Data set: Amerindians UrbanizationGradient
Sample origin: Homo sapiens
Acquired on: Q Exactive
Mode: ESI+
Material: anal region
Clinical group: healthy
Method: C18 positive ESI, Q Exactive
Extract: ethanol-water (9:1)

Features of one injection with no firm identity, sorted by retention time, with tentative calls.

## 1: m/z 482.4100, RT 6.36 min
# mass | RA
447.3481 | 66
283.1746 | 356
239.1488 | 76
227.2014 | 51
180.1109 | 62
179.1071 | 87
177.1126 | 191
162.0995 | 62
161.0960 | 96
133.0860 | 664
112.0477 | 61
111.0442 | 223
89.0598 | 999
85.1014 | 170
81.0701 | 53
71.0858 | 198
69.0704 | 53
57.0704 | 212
Small ions: 133.0860 C6H13O3+, 111.0442 C6H7O2+, 89.0598 C4H9O2+, 85.1014 C6H13+, 81.0701 C6H9+, 71.0858 C5H11+, 69.0704 C5H9+, 57.0704 C4H9+.

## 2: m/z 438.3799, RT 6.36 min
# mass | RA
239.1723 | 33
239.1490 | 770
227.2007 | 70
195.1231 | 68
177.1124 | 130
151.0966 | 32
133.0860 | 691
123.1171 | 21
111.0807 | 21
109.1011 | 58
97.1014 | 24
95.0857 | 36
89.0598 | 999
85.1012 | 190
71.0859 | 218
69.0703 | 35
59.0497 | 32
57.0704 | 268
C23H52NO6+; most likely C23H48O6 as [M+NH4]+. No structure assigned. Likely class: Organooxygen compounds. Estimated probability 0.87.
Fragment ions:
- m/z 239.1490 C10H23O6+ (C13H29N lost)
- m/z 227.2007 C14H27O2+
- m/z 195.1231 C8H19O5+
- m/z 109.1011 C8H13+
- m/z 85.1012 C6H13+
- m/z 71.0859 C5H11+
- m/z 57.0704 C4H9+
Structure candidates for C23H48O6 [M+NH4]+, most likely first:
- 2-[2-[2-[2-(2-tridecoxyethoxy)ethoxy]ethoxy]ethoxy]ethanol, CCCCCCCCCCCCCOCCOCCOCCOCCOCCO: 13%
- CCCCCCCCCCCC(C)OCCOCCOCCOCCOCCO (in silico): 8%
- CCCCCCCC(CCCCC)OCCOCCOCCOCCOCCO: 3%
- something else: 76%

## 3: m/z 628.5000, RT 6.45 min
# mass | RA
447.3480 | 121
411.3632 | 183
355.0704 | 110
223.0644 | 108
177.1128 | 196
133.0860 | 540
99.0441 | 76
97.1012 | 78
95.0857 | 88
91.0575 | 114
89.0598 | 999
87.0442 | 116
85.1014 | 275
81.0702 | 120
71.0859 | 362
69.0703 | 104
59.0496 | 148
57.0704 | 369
C32H70NO10+; most likely C32H66O10 as [M+NH4]+. No structure assigned. Likely class: Organooxygen compounds. Estimated probability 0.96.
Fragment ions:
- m/z 177.1128 C8H17O4+
- m/z 133.0860 C6H13O3+
- m/z 99.0441 C5H7O2+
- m/z 97.1012 C7H13+
- m/z 95.0857 C7H11+
- m/z 89.0598 C4H9O2+
- m/z 87.0442 C4H7O2+
- m/z 85.1014 C6H13+
- m/z 81.0702 C6H9+
- m/z 71.0859 C5H11+
- m/z 69.0703 C5H9+
- m/z 59.0496 C3H7O+
- m/z 57.0704 C4H9+
Structure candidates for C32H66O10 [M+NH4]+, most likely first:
- CCCCCCCCCCCCCCOCCOCCOCCOCCOCCOCCOCCOCCOCCO: 30%
- something else: 70%

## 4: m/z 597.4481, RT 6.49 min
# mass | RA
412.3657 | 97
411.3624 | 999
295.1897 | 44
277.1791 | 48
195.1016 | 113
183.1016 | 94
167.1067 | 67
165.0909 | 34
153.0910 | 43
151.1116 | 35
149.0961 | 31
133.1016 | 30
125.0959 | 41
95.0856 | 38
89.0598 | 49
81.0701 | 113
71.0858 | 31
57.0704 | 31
Small ions: 81.0701 C6H9+. Formula candidates: C38H61O5+ (score 0.12, explains 94%).

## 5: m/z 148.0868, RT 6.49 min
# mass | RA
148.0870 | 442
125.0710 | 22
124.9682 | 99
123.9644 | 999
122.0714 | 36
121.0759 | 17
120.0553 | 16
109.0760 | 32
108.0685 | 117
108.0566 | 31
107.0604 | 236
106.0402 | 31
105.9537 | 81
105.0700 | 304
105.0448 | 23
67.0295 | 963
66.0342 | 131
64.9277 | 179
Ion formula probably C8H10N3+.

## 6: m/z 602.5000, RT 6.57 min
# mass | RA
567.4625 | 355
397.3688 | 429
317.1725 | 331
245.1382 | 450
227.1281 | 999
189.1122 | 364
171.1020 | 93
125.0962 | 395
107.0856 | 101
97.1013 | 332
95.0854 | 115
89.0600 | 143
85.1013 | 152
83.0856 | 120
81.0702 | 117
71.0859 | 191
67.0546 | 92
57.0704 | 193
Ion formula probably C34H68NO7+.
Fragment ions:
- m/z 567.4625 C34H63O6+ (H2O + NH3 lost)
- m/z 397.3688 C25H49O3+
- m/z 245.1382 C12H21O5+
- m/z 227.1281 C12H19O4+
- m/z 189.1122 C9H17O4+
- m/z 171.1020 C9H15O3+
- m/z 107.0856 C8H11+
- m/z 97.1013 C7H13+
- m/z 95.0854 C7H11+
- m/z 85.1013 C6H13+
- m/z 83.0856 C6H11+
- m/z 81.0702 C6H9+
- m/z 71.0859 C5H11+
- m/z 67.0546 C5H7+
- m/z 57.0704 C4H9+

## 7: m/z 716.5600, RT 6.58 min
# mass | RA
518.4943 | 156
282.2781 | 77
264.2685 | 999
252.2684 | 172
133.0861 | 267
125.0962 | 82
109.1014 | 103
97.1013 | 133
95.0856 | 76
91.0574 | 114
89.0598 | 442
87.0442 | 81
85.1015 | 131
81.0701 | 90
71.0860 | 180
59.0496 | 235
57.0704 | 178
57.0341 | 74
Small ions: 133.0861 C6H13O3+, 109.1014 C8H13+, 97.1013 C7H13+, 95.0856 C7H11+, 89.0598 C4H9O2+, 87.0442 C4H7O2+, 85.1015 C6H13+, 81.0701 C6H9+, 71.0860 C5H11+, 59.0496 C3H7O+, 57.0704 C4H9+, 57.0341 C3H5O+.

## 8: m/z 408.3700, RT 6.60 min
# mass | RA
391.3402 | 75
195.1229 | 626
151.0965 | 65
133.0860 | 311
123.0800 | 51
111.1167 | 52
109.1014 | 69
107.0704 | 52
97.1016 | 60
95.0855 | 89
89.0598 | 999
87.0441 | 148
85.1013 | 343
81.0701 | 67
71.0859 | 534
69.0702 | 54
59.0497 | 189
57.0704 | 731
[M+NH4]+ of C22H46O5; a weak lead is 2-[2-[2-(2-tetradecoxyethoxy)ethoxy]ethoxy]ethanol, CCCCCCCCCCCCCCOCCOCCOCCOCCO or something close to it. Likely class: Organooxygen compounds. Estimated probability 0.67.
Fragment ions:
- m/z 391.3402 C22H47O5+ (NH3 lost)
- m/z 195.1229 C8H19O5+
- m/z 151.0965 C6H15O4+
- m/z 111.1167 C8H15+
- m/z 109.1014 C8H13+
- m/z 107.0704 C4H11O3+
- m/z 97.1016 C7H13+
- m/z 95.0855 C7H11+
- m/z 87.0441 C4H7O2+
- m/z 85.1013 C6H13+
- m/z 81.0701 C6H9+
- m/z 71.0859 C5H11+
- m/z 69.0702 C5H9+
- m/z 59.0497 C3H7O+
- m/z 57.0704 C4H9+
Structure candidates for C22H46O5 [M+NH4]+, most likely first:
- 2-[2-[2-(2-tetradecoxyethoxy)ethoxy]ethoxy]ethanol, CCCCCCCCCCCCCCOCCOCCOCCOCCO: 67%
- something else: 33%

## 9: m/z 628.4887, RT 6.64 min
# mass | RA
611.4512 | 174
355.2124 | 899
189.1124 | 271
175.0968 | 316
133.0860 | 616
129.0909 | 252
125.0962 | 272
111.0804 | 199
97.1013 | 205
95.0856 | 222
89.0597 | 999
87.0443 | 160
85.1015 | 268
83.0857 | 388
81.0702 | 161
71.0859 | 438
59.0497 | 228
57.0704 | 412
Small ions: 133.0860 C6H13O3+, 97.1013 C7H13+, 95.0856 C7H11+, 89.0597 C4H9O2+, 87.0443 C4H7O2+, 85.1015 C6H13+, 83.0857 C6H11+, 81.0702 C6H9+, 71.0859 C5H11+, 59.0497 C3H7O+, 57.0704 C4H9+.

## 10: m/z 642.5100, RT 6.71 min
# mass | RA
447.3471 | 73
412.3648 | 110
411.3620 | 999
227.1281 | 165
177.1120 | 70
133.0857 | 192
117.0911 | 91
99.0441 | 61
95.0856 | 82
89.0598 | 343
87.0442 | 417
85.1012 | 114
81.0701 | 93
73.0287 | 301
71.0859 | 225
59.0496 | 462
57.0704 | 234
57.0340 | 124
Small ions: 117.0911 C6H13O2+, 99.0441 C5H7O2+, 95.0856 C7H11+, 89.0598 C4H9O2+, 87.0442 C4H7O2+, 85.1012 C6H13+, 81.0701 C6H9+, 73.0287 C3H5O2+, 71.0859 C5H11+, 59.0496 C3H7O+, 57.0704 C4H9+, 57.0340 C3H5O+.

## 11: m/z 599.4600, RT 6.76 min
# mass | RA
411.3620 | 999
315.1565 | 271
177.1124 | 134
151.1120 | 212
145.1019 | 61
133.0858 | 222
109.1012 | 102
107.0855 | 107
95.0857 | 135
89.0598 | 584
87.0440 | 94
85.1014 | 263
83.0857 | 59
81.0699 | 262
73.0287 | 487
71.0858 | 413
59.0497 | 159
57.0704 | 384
Small ions: 151.1120 C10H15O+, 145.1019 C11H13+, 109.1012 C8H13+, 107.0855 C8H11+, 95.0857 C7H11+, 89.0598 C4H9O2+, 87.0440 C4H7O2+, 85.1014 C6H13+, 83.0857 C6H11+, 81.0699 C6H9+, 73.0287 C3H5O2+, 71.0858 C5H11+, 59.0497 C3H7O+, 57.0704 C4H9+.

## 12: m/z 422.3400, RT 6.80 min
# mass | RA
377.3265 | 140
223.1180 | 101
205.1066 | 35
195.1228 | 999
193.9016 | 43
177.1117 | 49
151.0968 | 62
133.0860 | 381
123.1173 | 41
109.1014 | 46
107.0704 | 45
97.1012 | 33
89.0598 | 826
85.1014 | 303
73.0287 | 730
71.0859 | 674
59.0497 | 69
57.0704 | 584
Small ions: 133.0860 C6H13O3+, 89.0598 C4H9O2+, 85.1014 C6H13+, 73.0287 C3H5O2+, 71.0859 C5H11+, 59.0497 C3H7O+, 57.0704 C4H9+.

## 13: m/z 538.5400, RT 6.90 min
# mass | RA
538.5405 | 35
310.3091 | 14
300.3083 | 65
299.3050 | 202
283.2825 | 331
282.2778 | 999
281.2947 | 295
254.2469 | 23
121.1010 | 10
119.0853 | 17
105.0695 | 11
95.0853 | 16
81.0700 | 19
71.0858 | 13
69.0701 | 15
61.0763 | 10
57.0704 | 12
[M+H]+ of C34H68N2O2; a weak lead is N-[2-(hexadecanoylamino)ethyl]hexadecanamide, CCCCCCCCCCCCCCCC(=O)NCCNC(=O)CCCCCCCCCCCCCCC or something close to it. What was isolated is the M+1 isotope of that ion. Estimated probability 0.58.

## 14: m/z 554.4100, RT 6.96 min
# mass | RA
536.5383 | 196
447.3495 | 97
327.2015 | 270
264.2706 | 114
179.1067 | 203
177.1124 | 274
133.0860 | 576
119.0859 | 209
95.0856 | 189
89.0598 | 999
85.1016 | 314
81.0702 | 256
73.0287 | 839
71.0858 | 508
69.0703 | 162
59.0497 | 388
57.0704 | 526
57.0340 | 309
Small ions: 133.0860 C6H13O3+, 119.0859 C9H11+, 95.0856 C7H11+, 89.0598 C4H9O2+, 85.1016 C6H13+, 81.0702 C6H9+, 73.0287 C3H5O2+, 71.0858 C5H11+, 69.0703 C5H9+, 59.0497 C3H7O+, 57.0704 C4H9+, 57.0340 C3H5O+.

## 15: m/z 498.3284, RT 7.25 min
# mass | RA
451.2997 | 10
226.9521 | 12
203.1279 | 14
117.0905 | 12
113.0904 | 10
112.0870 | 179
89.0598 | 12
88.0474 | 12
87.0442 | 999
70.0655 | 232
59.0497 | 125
Ion formula probably C23H48NO10+. This scan alone may not settle the call. Estimated probability 0.77.
Fragment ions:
- m/z 87.0442 C4H7O2+
- m/z 59.0497 C3H7O+

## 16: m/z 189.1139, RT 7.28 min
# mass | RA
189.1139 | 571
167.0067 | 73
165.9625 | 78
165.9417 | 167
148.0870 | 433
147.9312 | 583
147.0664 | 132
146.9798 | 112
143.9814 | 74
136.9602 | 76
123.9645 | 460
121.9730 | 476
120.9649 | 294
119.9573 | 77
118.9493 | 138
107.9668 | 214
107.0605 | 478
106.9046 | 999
Ion formula probably C10H13N4+. The call may need more than this one scan. Some main peaks are unassigned, so the spectrum may be mixed.

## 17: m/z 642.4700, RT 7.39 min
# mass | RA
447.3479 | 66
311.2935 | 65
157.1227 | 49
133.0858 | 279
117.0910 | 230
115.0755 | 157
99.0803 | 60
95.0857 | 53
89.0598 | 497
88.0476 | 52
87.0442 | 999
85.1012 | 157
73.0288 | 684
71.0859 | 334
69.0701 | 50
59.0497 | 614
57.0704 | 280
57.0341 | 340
Small ions: 115.0755 C6H11O2+, 95.0857 C7H11+, 89.0598 C4H9O2+, 87.0442 C4H7O2+, 85.1012 C6H13+, 73.0288 C3H5O2+, 71.0859 C5H11+, 69.0701 C5H9+, 59.0497 C3H7O+, 57.0704 C4H9+, 57.0341 C3H5O+.

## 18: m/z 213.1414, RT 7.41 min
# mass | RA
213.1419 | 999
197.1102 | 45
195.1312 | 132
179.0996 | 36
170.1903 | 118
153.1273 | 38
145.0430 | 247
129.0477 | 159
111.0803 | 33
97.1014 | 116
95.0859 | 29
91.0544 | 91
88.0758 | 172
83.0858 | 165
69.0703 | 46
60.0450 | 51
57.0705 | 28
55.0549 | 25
Mass differences fit H2O to 195.1312. Small ions: 97.1014 C7H13+, 95.0859 C7H11+, 83.0858 C6H11+, 69.0703 C5H9+, 57.0705 C4H9+, 55.0549 C4H7+.

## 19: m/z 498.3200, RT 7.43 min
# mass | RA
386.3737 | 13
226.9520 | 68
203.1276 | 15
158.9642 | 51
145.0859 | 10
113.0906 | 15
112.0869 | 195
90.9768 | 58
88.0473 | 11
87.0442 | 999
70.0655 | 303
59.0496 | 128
Small ions: 112.0869 C5H10N3+, 87.0442 C4H7O2+, 70.0655 C4H8N+, 59.0496 C3H7O+.

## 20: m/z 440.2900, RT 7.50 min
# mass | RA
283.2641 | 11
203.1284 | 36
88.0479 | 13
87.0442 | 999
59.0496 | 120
Small ions: 87.0442 C4H7O2+, 59.0496 C3H7O+. Formula candidates: C24H43NO4P+ (score 0.19, explains 94%).

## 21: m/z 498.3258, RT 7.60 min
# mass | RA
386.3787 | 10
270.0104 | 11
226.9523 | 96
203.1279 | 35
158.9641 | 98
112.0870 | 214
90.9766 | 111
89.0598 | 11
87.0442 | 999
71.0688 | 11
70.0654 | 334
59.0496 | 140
Ion formula probably C23H48NO10+. Estimated probability 0.81.
Fragment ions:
- m/z 87.0442 C4H7O2+
- m/z 59.0496 C3H7O+

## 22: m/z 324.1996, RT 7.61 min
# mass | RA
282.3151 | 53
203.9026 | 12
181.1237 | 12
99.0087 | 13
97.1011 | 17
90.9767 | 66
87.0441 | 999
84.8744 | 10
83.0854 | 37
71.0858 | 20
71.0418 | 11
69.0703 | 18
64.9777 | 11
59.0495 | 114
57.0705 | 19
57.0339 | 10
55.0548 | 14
C14H30NO7+; most likely C14H26O7 as [M+NH4]+. No structure assigned. Estimated probability 0.74.
Fragment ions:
- m/z 87.0441 C4H7O2+
- m/z 59.0495 C3H7O+

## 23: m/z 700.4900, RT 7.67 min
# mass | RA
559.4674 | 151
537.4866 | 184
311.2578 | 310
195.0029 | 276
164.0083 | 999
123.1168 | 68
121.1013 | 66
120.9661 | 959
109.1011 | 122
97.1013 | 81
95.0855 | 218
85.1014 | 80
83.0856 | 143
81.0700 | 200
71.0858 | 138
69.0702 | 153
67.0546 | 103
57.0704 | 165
C36H72NNaO8P+; most likely C36H72NO8P as [M+Na]+. No structure assigned. This scan alone may not settle the call. Estimated probability 0.85.
Fragment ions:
- m/z 559.4674 C34H64NaO4+ (C2H8NO4P lost)
- m/z 311.2578 C19H35O3+
- m/z 195.0029 C3H9NaO6P+
- m/z 164.0083 C2H8NNaO4P+
- m/z 123.1168 C9H15+
- m/z 109.1011 C8H13+
- m/z 97.1013 C7H13+
- m/z 95.0855 C7H11+
- m/z 85.1014 C6H13+
- m/z 83.0856 C6H11+
- m/z 81.0700 C6H9+
- m/z 71.0858 C5H11+
- m/z 69.0702 C5H9+
- m/z 67.0546 C5H7+
- m/z 57.0704 C4H9+

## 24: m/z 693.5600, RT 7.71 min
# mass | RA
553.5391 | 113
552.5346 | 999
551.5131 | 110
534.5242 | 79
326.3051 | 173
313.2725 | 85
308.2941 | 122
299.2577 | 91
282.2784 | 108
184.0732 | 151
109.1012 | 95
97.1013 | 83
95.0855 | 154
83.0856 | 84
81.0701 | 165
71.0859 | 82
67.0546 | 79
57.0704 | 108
Small ions: 109.1012 C8H13+, 97.1013 C7H13+, 95.0855 C7H11+, 83.0856 C6H11+, 81.0701 C6H9+, 71.0859 C5H11+, 67.0546 C5H7+, 57.0704 C4H9+.

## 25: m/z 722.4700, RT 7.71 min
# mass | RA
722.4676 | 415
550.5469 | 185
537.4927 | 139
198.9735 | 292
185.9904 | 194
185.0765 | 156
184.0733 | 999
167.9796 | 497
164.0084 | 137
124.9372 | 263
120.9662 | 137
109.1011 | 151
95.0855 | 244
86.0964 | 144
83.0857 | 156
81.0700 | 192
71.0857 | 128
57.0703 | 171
Small ions: 109.1011 C8H13+, 95.0855 C7H11+, 86.0964 C5H12N+, 83.0857 C6H11+, 81.0700 C6H9+, 71.0857 C5H11+, 57.0703 C4H9+.
